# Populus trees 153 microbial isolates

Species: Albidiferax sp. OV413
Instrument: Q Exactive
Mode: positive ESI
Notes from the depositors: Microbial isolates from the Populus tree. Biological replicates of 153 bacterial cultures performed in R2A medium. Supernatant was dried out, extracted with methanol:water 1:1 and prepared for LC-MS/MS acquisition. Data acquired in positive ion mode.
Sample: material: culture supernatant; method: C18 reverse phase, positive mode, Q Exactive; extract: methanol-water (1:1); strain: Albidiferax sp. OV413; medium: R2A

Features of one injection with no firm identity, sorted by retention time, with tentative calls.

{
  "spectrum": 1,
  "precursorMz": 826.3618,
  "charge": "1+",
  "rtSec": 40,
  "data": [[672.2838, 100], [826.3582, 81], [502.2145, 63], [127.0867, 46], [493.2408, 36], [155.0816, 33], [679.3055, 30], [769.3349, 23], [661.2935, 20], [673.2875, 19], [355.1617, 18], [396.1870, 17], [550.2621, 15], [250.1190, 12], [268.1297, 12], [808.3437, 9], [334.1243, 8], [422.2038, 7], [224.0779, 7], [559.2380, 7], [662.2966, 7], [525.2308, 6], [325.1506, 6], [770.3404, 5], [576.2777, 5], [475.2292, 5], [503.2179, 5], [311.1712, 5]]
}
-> By mass alone: 155.0816 C7H11N2O2+, 127.0867 C6H11N2O+. No formula scored well. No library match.

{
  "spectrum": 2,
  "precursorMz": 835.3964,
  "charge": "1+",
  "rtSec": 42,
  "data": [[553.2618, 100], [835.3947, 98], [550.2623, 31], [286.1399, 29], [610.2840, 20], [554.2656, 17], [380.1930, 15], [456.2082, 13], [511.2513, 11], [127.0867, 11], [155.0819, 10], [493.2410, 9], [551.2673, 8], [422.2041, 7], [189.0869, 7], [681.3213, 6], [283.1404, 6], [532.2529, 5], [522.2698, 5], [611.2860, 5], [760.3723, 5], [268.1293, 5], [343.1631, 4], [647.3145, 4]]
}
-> Best ion formula, uncertain: C36H55N10O13+. Estimated probability 0.75.
Peak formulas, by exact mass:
  m/z 835.3947 C36H55N10O13+ (precursor)
  m/z 343.1631 C15H19N8O2+
  m/z 286.1399 C12H20N3O5+
  m/z 283.1404 C12H19N4O4+
  m/z 268.1293 C12H18N3O4+
  m/z 189.0869 C7H13N2O4+
  m/z 155.0819 C7H11N2O2+
  m/z 127.0867 C6H11N2O+

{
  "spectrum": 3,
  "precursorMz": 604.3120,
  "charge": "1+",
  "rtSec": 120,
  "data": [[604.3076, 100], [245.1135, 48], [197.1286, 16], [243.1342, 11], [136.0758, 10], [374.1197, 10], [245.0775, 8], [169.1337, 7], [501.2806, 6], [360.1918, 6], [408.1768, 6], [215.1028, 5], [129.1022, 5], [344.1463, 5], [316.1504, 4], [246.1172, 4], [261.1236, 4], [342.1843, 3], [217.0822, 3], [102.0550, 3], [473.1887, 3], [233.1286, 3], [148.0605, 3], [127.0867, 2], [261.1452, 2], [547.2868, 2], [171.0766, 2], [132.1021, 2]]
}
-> Best ion formula, uncertain: C28H42N7O8+. This ion alone may not settle the call. Estimated probability 0.59.
Peak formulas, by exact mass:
  m/z 604.3076 C28H42N7O8+ (precursor)
  m/z 547.2868 C26H39N6O7+ (loss of C2H3NO)
  m/z 408.1768 C19H26N3O7+
  m/z 374.1197 C15H16N7O5+
  m/z 360.1918 C19H26N3O4+
  m/z 316.1504 C13H22N3O6+
  m/z 261.1236 C14H17N2O3+
  m/z 245.1135 C10H17N2O5+
  m/z 243.1342 C11H19N2O4+
  m/z 233.1286 C13H17N2O2+
  m/z 217.0822 C8H13N2O5+
  m/z 215.1028 C9H15N2O4+
  m/z 197.1286 C10H17N2O2+
  m/z 171.0766 C7H11N2O3+
  m/z 169.1337 C9H17N2O+
  m/z 148.0605 C5H10NO4+
  m/z 136.0758 C8H10NO+
  m/z 132.1021 C6H14NO2+
  m/z 129.1022 C6H13N2O+
  m/z 127.0867 C6H11N2O+
  m/z 102.0550 C4H8NO2+

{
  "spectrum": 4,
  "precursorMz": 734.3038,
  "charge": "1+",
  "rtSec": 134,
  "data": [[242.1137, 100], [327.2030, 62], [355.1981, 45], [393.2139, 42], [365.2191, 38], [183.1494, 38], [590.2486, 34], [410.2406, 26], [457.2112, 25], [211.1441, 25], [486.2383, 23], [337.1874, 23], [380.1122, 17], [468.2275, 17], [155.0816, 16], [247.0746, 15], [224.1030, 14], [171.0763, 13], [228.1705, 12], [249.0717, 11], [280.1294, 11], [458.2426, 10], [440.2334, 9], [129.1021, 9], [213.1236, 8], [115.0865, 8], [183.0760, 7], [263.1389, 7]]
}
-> By mass alone: 171.0763 C7H11N2O3+, 155.0816 C7H11N2O2+, 129.1021 C6H13N2O+, 115.0865 C5H11N2O+. Formula candidates: C38H48N5O6S2+ 0.25. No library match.

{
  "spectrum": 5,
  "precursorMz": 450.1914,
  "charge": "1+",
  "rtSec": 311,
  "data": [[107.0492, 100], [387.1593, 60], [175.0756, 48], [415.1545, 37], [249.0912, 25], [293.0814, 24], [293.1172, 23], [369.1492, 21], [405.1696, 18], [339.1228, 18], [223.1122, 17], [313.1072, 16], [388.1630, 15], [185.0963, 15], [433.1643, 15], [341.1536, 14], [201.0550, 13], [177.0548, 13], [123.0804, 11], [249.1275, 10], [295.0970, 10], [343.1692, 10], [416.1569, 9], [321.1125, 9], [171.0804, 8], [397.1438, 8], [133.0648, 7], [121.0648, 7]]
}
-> Best ion formula, uncertain: C26H28NO6+. Estimated probability 0.82.
Peak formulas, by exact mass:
  m/z 433.1643 C26H25O6+ (loss of NH3)
  m/z 415.1545 C26H23O5+ (loss of H2O + NH3)
  m/z 405.1696 C25H25O5+ (loss of CH3NO)
  m/z 397.1438 C26H21O4+ (loss of 2 H2O + NH3)
  m/z 387.1593 C25H23O4+ (loss of CH5NO2)
  m/z 369.1492 C25H21O3+ (loss of CH7NO3)
  m/z 343.1692 C24H23O2+
  m/z 341.1536 C24H21O2+
  m/z 339.1228 C20H19O5+
  m/z 321.1125 C20H17O4+
  m/z 313.1072 C18H17O5+
  m/z 295.0970 C18H15O4+
  m/z 293.1172 C19H17O3+
  m/z 293.0814 C18H13O4+
  m/z 249.1275 C18H17O+
  m/z 249.0912 C17H13O2+
  m/z 223.1122 C16H15O+
  m/z 201.0550 C12H9O3+
  m/z 185.0963 C13H13O+
  m/z 177.0548 C10H9O3+
  m/z 175.0756 C11H11O2+
  m/z 171.0804 C12H11O+
  m/z 133.0648 C9H9O+
  m/z 123.0804 C8H11O+
  m/z 121.0648 C8H9O+
  m/z 107.0492 C7H7O+

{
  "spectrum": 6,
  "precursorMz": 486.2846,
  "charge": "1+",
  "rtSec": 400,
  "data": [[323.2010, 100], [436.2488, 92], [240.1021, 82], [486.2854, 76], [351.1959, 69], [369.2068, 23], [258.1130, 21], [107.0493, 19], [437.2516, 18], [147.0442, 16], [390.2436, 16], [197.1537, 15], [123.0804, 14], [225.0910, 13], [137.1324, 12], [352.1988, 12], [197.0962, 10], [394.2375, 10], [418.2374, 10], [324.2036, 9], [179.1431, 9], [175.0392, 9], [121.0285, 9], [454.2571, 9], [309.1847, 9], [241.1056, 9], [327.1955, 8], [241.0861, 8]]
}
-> Best ion formula, uncertain: C28H40NO6+. Estimated probability 0.81.
Peak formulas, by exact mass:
  m/z 486.2854 C28H40NO6+ (precursor)
  m/z 436.2488 C27H34NO4+ (loss of CH6O2)
  m/z 418.2374 C27H32NO3+ (loss of CH8O3)
  m/z 394.2375 C25H32NO3+ (loss of C3H8O3)
  m/z 390.2436 C26H32NO2+ (loss of C2H8O4)
  m/z 369.2068 C23H29O4+
  m/z 351.1959 C23H27O3+
  m/z 327.1955 C21H27O3+
  m/z 323.2010 C22H27O2+
  m/z 309.1847 C21H25O2+
  m/z 258.1130 C15H16NO3+
  m/z 241.0861 C15H13O3+
  m/z 240.1021 C15H14NO2+
  m/z 225.0910 C15H13O2+
  m/z 197.1537 C12H21O2+
  m/z 197.0962 C14H13O+
  m/z 179.1431 C12H19O+
  m/z 175.0392 C10H7O3+
  m/z 147.0442 C9H7O2+
  m/z 137.1324 C10H17+
  m/z 123.0804 C8H11O+
  m/z 121.0285 C7H5O2+
  m/z 107.0493 C7H7O+

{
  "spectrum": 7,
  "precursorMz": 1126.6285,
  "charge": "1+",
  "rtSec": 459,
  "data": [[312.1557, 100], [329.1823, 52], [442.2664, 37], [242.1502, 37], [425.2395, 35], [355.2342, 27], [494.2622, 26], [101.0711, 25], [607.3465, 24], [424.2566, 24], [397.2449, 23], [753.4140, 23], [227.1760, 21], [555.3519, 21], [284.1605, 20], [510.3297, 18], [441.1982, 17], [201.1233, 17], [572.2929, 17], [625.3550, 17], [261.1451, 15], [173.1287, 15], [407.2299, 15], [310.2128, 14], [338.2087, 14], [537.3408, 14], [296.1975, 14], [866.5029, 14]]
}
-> By mass alone: 173.1287 C8H17N2O2+, 101.0711 C4H9N2O+. No formula scored well. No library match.
